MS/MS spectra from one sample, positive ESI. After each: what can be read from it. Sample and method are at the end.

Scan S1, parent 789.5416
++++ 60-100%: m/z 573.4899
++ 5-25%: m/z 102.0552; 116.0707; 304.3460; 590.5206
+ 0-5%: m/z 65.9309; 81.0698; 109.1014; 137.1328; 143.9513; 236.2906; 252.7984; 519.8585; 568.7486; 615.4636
Fragments with one fitting formula: 116.0707 C5H10NO2+, 102.0552 C4H8NO2+. Observed at 114 s.

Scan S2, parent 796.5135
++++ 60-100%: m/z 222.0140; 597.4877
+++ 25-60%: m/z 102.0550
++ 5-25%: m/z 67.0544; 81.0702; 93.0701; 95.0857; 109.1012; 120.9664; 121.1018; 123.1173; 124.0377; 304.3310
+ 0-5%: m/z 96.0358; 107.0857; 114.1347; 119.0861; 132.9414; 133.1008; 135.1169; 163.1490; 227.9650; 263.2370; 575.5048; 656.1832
Likely the lipid PS 35:2 (C41H76NO10P, [M+Na]+). Another ion of the same compound would help confirm this. Observed at 115 s.
Assigned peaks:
575.5048 = C37H67O4+
263.2370 = C18H31O+
222.0140 = C4H10NNaO6P+
163.1490 = C12H19+
133.1008 = C10H13+
124.0377 = C4H7NNaO2+
123.1173 = C9H15+
121.1018 = C9H13+
109.1012 = C8H13+
107.0857 = C8H11+
102.0550 = C4H8NO2+
95.0857 = C7H11+
93.0701 = C7H9+
81.0702 = C6H9+
67.0544 = C5H7+

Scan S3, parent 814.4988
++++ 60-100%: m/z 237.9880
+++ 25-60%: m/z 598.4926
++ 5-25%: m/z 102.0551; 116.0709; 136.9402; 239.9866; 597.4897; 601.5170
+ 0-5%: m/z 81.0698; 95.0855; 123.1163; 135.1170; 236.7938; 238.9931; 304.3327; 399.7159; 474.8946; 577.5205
A weak lead: PS 35:1, C41H78NO10P, [M+K]+. Another ion of the same compound would help confirm this. Observed at 115 s.
Assigned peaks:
601.5170 = C39H69O4+
597.4897 = C39H65O4+
577.5205 = C37H69O4+
237.9880 = C4H10KNO6P+
116.0709 = C5H10NO2+
102.0551 = C4H8NO2+
95.0855 = C7H11+

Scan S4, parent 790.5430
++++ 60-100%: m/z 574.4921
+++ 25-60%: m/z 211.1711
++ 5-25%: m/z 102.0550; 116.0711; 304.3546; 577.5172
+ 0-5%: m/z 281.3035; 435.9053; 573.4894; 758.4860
Fragments with one fitting formula: 116.0711 C5H10NO2+, 102.0550 C4H8NO2+. Observed at 116 s.

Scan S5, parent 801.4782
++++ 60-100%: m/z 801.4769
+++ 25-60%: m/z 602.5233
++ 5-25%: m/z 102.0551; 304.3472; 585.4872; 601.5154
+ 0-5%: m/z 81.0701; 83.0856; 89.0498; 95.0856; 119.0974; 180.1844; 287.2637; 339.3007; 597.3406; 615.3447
Fragments with one fitting formula: 102.0551 C4H8NO2+, 95.0856 C7H11+, 83.0856 C6H11+, 81.0701 C6H9+. Observed at 116 s.

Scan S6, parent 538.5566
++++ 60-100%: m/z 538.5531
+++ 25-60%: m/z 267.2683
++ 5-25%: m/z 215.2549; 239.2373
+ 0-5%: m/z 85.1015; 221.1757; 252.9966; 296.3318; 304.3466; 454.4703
Tentative composition C35H72NO2+. Observed at 117 s.
Ranked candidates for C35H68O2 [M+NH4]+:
heptadecyl (E)-octadec-9-enoate, CCCCCCCCC=CCCCCCCCC(=O)OCCCCCCCCCCCCCCCCC: 0.12
something else: 0.88
Assigned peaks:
538.5531 = C35H72NO2+ (precursor)
296.3318 = C20H42N+
267.2683 = C18H35O+
239.2373 = C16H31O+
85.1015 = C6H13+

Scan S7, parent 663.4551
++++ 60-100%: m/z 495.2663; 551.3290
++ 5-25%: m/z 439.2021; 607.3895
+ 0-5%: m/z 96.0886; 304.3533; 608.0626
Likely Tris(2,4-di-tert-butylphenyl)phosphate, CC(C)(C)c1ccc(OP(=O)(Oc2ccc(C(C)(C)C)cc2C(C)(C)C)Oc2ccc(C(C)(C)C)cc2C(C)(C)C)c(C(C)(C)C)c1 or a close isomer (C42H63O4P, [M+H]+). Observed at 118 s.
Ranked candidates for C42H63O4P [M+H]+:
Tris(2,4-di-tert-butylphenyl)phosphate, CC(C)(C)c1ccc(OP(=O)(Oc2ccc(C(C)(C)C)cc2C(C)(C)C)Oc2ccc(C(C)(C)C)cc2C(C)(C)C)c(C(C)(C)C)c1: 0.46
tris(3,5-ditert-butylphenyl) phosphate, CC(C)(C)c1cc(OP(=O)(Oc2cc(C(C)(C)C)cc(C(C)(C)C)c2)Oc2cc(C(C)(C)C)cc(C(C)(C)C)c2)cc(C(C)(C)C)c1: 0.04
something else: 0.50
Assigned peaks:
607.3895 = C38H56O4P+ (C4H8 lost)
551.3290 = C34H48O4P+ (C8H16 lost)
495.2663 = C30H40O4P+ (C12H24 lost)
439.2021 = C26H32O4P+

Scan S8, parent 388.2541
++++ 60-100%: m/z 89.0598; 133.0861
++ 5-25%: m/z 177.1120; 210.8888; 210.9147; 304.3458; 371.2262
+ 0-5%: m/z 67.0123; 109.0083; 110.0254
[M+NH4]+ of C16H34O9, probably Octaethylene glycol, OCCOCCOCCOCCOCCOCCOCCOCCO. Observed at 121 s.
Ranked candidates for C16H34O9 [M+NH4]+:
Octaethylene glycol, OCCOCCOCCOCCOCCOCCOCCOCCO: 0.88
something else: 0.12
Assigned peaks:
371.2262 = C16H35O9+ (NH3 lost)
177.1120 = C8H17O4+ (*CCOCCOCCOCCO)
133.0861 = C6H13O3+ (*CCOCCOCCO)
89.0598 = C4H9O2+ (*CCOCCO)

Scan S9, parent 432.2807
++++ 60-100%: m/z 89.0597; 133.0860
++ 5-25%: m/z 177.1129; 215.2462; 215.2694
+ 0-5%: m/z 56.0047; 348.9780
[M+NH4]+ of C18H38O10, probably Nonaethylene glycol, OCCOCCOCCOCCOCCOCCOCCOCCOCCO. Observed at 127 s.
Ranked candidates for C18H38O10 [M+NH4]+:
Nonaethylene glycol, OCCOCCOCCOCCOCCOCCOCCOCCOCCO: 0.86
something else: 0.14
Assigned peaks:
177.1129 = C8H17O4+ (*CCOCCOCCOCCO)
133.0860 = C6H13O3+ (*CCOCCOCCO)
89.0597 = C4H9O2+ (*CCOCCO)

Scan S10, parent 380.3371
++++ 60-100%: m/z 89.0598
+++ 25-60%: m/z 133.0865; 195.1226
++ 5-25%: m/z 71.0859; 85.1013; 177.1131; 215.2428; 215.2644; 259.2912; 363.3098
Likely 3,6,9,12-Tetraoxatetracosan-1-ol, CCCCCCCCCCCCOCCOCCOCCOCCO or a close isomer (C20H42O5, [M+NH4]+). Observed at 129 s.
Ranked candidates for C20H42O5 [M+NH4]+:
3,6,9,12-Tetraoxatetracosan-1-ol, CCCCCCCCCCCCOCCOCCOCCOCCO: 0.77
2-[2-[2-[2-(5-methylundecoxy)ethoxy]ethoxy]ethoxy]ethanol, CCCCCCC(C)CCCCOCCOCCOCCOCCO: 0.05
something else: 0.18
Assigned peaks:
363.3098 = C20H43O5+ (NH3 lost)
195.1226 = C8H19O5+ (C12H27N lost)
85.1013 = C6H13+
71.0859 = C5H11+

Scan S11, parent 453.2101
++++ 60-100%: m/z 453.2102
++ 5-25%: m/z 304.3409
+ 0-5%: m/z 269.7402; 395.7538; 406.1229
Composition C18H38KO10+; not identified further. Another ion of the same compound would help confirm this. Observed at 130 s.

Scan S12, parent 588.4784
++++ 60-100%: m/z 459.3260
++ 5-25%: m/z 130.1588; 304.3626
Formula candidates: C40H62NO2+ (score 0.81, explains 73%). Under C40H62NO2+: fragment formulas: 459.3260 C32H43O2+, 130.1588 C8H20N+. Observed at 131 s.

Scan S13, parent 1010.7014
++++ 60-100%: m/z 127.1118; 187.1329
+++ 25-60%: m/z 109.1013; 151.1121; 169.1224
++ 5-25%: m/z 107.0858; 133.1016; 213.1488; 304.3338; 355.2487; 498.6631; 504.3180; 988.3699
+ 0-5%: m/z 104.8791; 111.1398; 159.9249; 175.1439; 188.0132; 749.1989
Fragments with one fitting formula: 169.1224 C10H17O2+, 151.1121 C10H15O+, 133.1016 C10H13+, 127.1118 C8H15O+, 109.1013 C8H13+, 107.0858 C8H11+. Observed at 134 s.

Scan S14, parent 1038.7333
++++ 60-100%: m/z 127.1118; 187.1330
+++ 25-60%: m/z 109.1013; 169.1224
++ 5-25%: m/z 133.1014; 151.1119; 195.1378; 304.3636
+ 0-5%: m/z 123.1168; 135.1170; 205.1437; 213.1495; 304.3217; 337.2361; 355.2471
Fragments with one fitting formula: 169.1224 C10H17O2+, 151.1119 C10H15O+, 133.1014 C10H13+, 127.1118 C8H15O+, 109.1013 C8H13+. Observed at 134 s.

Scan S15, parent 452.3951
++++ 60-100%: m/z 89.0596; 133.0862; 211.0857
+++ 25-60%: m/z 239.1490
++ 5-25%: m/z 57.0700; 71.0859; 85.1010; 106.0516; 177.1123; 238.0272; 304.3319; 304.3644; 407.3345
Ion C24H54NO6+, likely [M+NH4]+ of C24H50O6; structure open. Observed at 135 s.
Ranked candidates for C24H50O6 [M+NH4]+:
CCCCCCCCCCCCCCOCCOCCOCCOCCOCCO: 0.30
CCCCCCCCCCCCC(C)OCCOCCOCCOCCOCCO (in silico): 0.06
CCCCCCCCCCCC(CC)OCCOCCOCCOCCOCCO (in silico): 0.03
something else: 0.61
Assigned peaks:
239.1490 = C10H23O6+
85.1010 = C6H13+
71.0859 = C5H11+
57.0700 = C4H9+

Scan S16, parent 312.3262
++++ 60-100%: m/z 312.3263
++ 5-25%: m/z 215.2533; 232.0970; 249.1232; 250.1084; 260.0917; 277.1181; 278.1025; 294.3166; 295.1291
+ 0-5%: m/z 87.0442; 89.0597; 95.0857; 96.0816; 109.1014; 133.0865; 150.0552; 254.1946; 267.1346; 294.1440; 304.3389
Mass differences fit H2O to 294.3166. Fragments with one fitting formula: 109.1014 C8H13+, 96.0816 C6H10N+, 95.0857 C7H11+, 89.0597 C4H9O2+, 87.0442 C4H7O2+. Possible markers: 89.0597 (polyethylene glycol unit). Observed at 135 s.

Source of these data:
Organism: Komagataella phaffii
Instrument: Q Exactive HF
Method: 2D HILIC-RP LC-MS/MS, positive mode, Q Exactive HF, data-dependent
Material: yeast cells lipid extract
Project: Komagataella phaffii lipids 2D RP HILIC
